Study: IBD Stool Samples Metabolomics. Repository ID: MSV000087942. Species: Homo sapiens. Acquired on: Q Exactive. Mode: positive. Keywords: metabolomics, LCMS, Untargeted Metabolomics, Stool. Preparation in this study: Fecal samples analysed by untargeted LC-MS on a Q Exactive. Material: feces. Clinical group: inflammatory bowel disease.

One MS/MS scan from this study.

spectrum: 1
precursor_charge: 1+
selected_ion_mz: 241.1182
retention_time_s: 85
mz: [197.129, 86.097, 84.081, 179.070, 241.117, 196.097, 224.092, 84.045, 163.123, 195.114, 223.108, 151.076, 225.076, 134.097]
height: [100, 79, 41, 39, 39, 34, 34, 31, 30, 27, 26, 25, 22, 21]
Likely CC=CC=CC(=O)NC(CCC(N)=O)C(=O)O (C11H16N2O4, [M+H]+). Estimated probability 0.77.
Chance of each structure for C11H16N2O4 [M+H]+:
  CC=CC=CC(=O)NC(CCC(N)=O)C(=O)O: 0.77
  none of these: 0.23
Peak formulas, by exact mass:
  241.117 C11H17N2O4+ precursor
  224.092 C11H14NO4+ loss of NH3
  223.108 C11H15N2O3+ loss of H2O
  197.129 C10H17N2O2+ loss of CO2
  196.097 C10H14NO3+ loss of CH3NO
  195.114 C10H15N2O2+ loss of CH2O2
  179.070 C10H11O3+ loss of CH6N2O
  163.123 C10H15N2+ loss of CH2O4
  151.076 C9H11O2+ loss of C2H6N2O2
  134.097 C9H12N+
  86.097 C5H12N+
  84.081 C5H10N+
  84.045 C4H6NO+
